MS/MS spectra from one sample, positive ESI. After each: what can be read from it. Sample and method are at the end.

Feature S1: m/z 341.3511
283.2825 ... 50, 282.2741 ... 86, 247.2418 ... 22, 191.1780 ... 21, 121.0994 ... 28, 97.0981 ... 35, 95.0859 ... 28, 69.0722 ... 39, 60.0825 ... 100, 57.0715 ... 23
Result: Likely formula C21H45N2O ([M]+, ion C21H45N2O+). Some main peaks are unassigned, so the spectrum may be mixed. RT 533 s.

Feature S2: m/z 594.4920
415.4153 ... 65 = C26H55O3+, 397.4028 ... 17 = C26H53O2+, 379.3948 ... 100, 361.3803 ... 21, 282.2790 ... 67 = C18H36NO+, 247.2433 ... 14 = C18H31+, 111.1180 ... 14, 97.1013 ... 21 = C7H13+, 95.0857 ... 14 = C7H11+, 83.0864 ... 13 = C6H11+
Result: The ion is C32H68NO8+. RT 533 s.

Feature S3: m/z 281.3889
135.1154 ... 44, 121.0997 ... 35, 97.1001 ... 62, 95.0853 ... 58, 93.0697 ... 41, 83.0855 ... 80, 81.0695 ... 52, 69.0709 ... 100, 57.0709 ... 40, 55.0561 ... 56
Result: Fragments with one fitting formula: 81.0695 C6H9+, 69.0709 C5H9+, 57.0709 C4H9+. No confident formula. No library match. RT 534 s.

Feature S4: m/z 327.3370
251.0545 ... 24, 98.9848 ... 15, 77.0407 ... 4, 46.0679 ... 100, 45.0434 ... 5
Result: Tentative composition C20H43N2O+. This scan alone may not settle the call. Some main peaks are unassigned, so the spectrum may be mixed. RT 534 s.

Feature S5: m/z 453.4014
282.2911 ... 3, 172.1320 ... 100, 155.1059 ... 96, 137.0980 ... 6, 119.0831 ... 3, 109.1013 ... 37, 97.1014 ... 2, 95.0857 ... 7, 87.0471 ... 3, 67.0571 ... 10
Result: Fragments with one fitting formula: 109.1013 C8H13+, 95.0857 C7H11+. No confident formula. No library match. RT 534 s.

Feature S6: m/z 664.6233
611.4788 ... 6, 383.3523 ... 100 = C24H47O3+, 365.3422 ... 32 = C24H45O2+, 347.3346 ... 29, 329.3217 ... 14 = C24H41+, 282.2796 ... 16 = C18H36NO+, 253.2211 ... 6, 179.1405 ... 8, 161.1324 ... 6 = C12H17+, 97.1019 ... 12 = C7H13+
Result: Tentative composition C42H82NO4+. RT 535 s.

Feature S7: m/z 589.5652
308.2939 ... 70 = C20H38NO+, 291.2656 ... 69, 282.2774 ... 100 = C18H36NO+, 273.2603 ... 25, 265.2530 ... 22 = C18H33O+, 247.2411 ... 19 = C18H31+, 121.1003 ... 8 = C9H13+, 109.1017 ... 12 = C8H13+, 95.0856 ... 12 = C7H11+, 81.0707 ... 10 = C6H9+
Result: Likely formula C38H72N2O2 ([M+H]+, ion C38H73N2O2+). RT 535 s.

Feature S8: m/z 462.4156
462.4171 ... 6 = C26H56NO5+ precursor, 444.3282 ... 5, 427.3803 ... 100 = C26H51O4+ loss of H2O + NH3, 409.3651 ... 17 = C26H49O3+ loss of 2 H2O + NH3, 335.3244 ... 9, 317.3242 ... 6, 163.1460 ... 5, 139.1097 ... 6, 95.0839 ... 5, 83.0845 ... 8 = C6H11+
Result: Probably MG 23:0;O, C26H52O5, as [M+NH4]+. This scan alone may not settle the call. RT 537 s.

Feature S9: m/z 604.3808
531.2822 ... 14, 475.2349 ... 16 = C26H35O8+, 441.3380 ... 24 = C29H45O3+, 441.3128 ... 13 = C32H41O+, 263.1645 ... 100 = C16H23O3+, 219.1352 ... 10, 207.1003 ... 72 = C12H15O3+, 177.1273 ... 89 = C12H17O+, 163.0805 ... 11, 87.0441 ... 14 = C4H7O2+
Result: Tentatively Cc1cc(CCC(=O)OCCOCCOCCOC(=O)CCc2cc(C)c(O)c(C(C)(C)C)c2)cc(C(C)(C)C)c1O (C34H50O8, [M+NH4]+). RT 537 s.
Chance of each structure for C34H50O8 [M+NH4]+: Cc1cc(CCC(=O)OCCOCCOCCOC(=O)CCc2cc(C)c(O)c(C(C)(C)C)c2)cc(C(C)(C)C)c1O (60%); not listed (40%)

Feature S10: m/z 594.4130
415.4108 ... 7, 379.3906 ... 5 = C26H51O+, 282.2795 ... 100 = C18H36NO+, 265.2510 ... 13 = C18H33O+, 247.2441 ... 14, 177.0525 ... 4, 123.1184 ... 4, 97.1021 ... 5 = C7H13+, 95.0854 ... 5 = C7H11+, 83.0863 ... 5 = C6H11+
Result: Tentative composition C30H61NO8P+. This scan alone may not settle the call. RT 538 s.
Chance of each structure for C30H60NO8P [M+H]+: CCCCCCCCCCCCCCCC(=O)NCCOP(=O)(O)OCC(O)COC(=O)CCCCCCCC (19%); not listed (81%)

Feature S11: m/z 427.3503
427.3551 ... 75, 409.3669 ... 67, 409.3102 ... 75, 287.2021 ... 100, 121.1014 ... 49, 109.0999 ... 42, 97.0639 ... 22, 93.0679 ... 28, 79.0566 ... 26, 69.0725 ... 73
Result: Fragments with one fitting formula: 121.1014 C9H13+. No confident formula. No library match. RT 539 s.

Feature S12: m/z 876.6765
859.6525 ... 100 = C48H91O12+ loss of NH3, 841.6674 ... 20 = C48H91NO10+•, 841.6309 ... 18, 823.6293 ... 19 = C48H87O10+ loss of 2 H2O + NH3, 555.4183 ... 19, 537.4093 ... 40, 282.2803 ... 18 = C18H36NO+, 269.2126 ... 61 = C16H29O3+, 251.2014 ... 52 = C16H27O2+, 181.1610 ... 27
Result: Tentative composition C48H94NO12+. RT 539 s.

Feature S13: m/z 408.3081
250.1774 ... 46, 221.1729 ... 28, 181.0844 ... 41, 133.0653 ... 100 = C9H9O+, 131.0842 ... 42, 117.0711 ... 47, 107.0501 ... 44 = C7H7O+, 105.0681 ... 26, 91.0551 ... 63 = C7H7+, 81.0201 ... 37 = C4H3NO+•
Result: Tentative composition C24H42NO4+. This scan alone may not settle the call. RT 540 s.

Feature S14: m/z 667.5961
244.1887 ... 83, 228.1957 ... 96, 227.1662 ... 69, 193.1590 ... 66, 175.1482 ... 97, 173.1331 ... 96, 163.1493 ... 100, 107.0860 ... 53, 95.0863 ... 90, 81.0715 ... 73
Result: Fragments with one fitting formula: 173.1331 C13H17+, 107.0860 C8H11+, 95.0863 C7H11+. No confident formula. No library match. RT 540 s.

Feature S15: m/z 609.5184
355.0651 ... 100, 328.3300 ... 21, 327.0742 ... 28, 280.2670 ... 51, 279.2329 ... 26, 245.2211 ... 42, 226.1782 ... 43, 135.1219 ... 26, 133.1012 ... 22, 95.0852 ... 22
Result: Fragments with one fitting formula: 133.1012 C10H13+, 95.0852 C7H11+. No confident formula. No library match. RT 540 s.

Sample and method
Source given for the study: unidentified soil organisms
Acquired on: TripleTOF 5600
Method: positive mode, TripleTOF 5600
Material: soil
Dataset: Nitrogen deposition soil samples
